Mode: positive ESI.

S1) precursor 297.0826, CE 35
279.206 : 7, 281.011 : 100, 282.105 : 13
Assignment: Likely siloxane background ion. This scan alone may not settle the call. Elutes at 35.2 min.

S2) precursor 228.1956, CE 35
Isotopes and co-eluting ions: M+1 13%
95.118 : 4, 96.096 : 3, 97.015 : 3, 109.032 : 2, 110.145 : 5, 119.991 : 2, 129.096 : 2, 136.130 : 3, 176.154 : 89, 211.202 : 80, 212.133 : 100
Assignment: Tentative composition C13H26NO2+. This scan alone may not settle the call. Some main peaks are unassigned, so the spectrum may be mixed. Elutes at 35.6 min.

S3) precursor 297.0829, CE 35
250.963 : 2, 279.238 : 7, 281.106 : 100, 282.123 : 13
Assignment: Likely siloxane background ion. This scan alone may not settle the call. Elutes at 35.0 min.

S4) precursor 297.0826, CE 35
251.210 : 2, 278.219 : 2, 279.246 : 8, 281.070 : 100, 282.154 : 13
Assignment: Likely siloxane background ion. This scan alone may not settle the call. Elutes at 34.9 min.

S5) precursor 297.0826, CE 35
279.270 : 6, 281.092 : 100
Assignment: Likely siloxane background ion. This scan alone may not settle the call. Elutes at 35.5 min.

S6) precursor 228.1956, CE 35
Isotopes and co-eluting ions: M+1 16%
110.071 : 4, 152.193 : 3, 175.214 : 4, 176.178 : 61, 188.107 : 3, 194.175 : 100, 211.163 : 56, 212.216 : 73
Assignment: Tentative composition C13H26NO2+. This scan alone may not settle the call. Some main peaks are unassigned, so the spectrum may be mixed. Elutes at 35.5 min.

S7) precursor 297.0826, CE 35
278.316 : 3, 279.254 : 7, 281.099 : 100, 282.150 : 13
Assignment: Likely siloxane background ion. This scan alone may not settle the call. Elutes at 35.2 min.

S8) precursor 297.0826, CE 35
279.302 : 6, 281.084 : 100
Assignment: Likely siloxane background ion. This scan alone may not settle the call. Elutes at 35.6 min.

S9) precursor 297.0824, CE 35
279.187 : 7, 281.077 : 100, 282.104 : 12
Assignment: Likely siloxane background ion. This scan alone may not settle the call. Elutes at 34.8 min.

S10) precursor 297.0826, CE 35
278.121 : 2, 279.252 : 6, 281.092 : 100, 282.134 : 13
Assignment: Likely siloxane background ion. This scan alone may not settle the call. Elutes at 35.1 min.

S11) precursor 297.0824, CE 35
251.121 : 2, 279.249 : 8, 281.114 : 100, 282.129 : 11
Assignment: Likely siloxane background ion. This scan alone may not settle the call. Elutes at 35.0 min.

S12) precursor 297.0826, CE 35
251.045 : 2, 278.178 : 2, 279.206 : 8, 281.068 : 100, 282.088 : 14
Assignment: Likely siloxane background ion. This scan alone may not settle the call. Elutes at 35.3 min.

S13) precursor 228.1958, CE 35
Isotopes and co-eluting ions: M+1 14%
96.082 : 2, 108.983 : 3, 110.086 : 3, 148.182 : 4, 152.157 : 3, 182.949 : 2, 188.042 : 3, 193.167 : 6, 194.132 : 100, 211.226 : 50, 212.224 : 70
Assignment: Tentative composition C13H26NO2+. This scan alone may not settle the call. Some main peaks are unassigned, so the spectrum may be mixed. Elutes at 35.4 min.

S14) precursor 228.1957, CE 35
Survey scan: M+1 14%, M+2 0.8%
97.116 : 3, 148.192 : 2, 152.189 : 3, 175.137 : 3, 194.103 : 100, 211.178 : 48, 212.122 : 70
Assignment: Tentative composition C13H26NO2+. This scan alone may not settle the call. Some main peaks are unassigned, so the spectrum may be mixed. Elutes at 35.5 min.

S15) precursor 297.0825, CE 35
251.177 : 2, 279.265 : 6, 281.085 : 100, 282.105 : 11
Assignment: Likely siloxane background ion. This scan alone may not settle the call. Elutes at 34.7 min.

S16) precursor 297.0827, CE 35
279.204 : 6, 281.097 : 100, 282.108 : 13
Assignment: Likely siloxane background ion. This scan alone may not settle the call. Elutes at 35.1 min.

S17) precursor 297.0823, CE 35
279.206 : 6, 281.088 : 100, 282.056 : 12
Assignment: Likely siloxane background ion. This scan alone may not settle the call. Elutes at 35.2 min.

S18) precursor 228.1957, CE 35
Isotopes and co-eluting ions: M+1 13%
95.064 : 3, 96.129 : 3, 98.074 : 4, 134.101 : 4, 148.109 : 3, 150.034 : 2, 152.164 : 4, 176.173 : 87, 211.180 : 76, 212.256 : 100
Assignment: Tentative composition C13H26NO2+. This scan alone may not settle the call. Some main peaks are unassigned, so the spectrum may be mixed. Elutes at 35.5 min.

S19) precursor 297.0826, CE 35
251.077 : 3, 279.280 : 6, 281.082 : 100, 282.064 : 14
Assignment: Likely siloxane background ion. This scan alone may not settle the call. Elutes at 34.9 min.

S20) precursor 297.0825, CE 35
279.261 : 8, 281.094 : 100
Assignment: Likely siloxane background ion. This scan alone may not settle the call. Elutes at 35.6 min.

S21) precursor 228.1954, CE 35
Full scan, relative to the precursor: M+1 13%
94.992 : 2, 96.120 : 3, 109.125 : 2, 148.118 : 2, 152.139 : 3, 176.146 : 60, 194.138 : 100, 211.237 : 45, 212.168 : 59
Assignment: Tentative composition C13H26NO2+. This scan alone may not settle the call. Some main peaks are unassigned, so the spectrum may be mixed. Elutes at 35.7 min.

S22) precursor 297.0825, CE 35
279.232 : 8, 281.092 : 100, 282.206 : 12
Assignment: Likely siloxane background ion. This scan alone may not settle the call. Elutes at 34.9 min.

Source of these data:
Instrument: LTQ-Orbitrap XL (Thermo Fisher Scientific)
Sample: blank injection
Study: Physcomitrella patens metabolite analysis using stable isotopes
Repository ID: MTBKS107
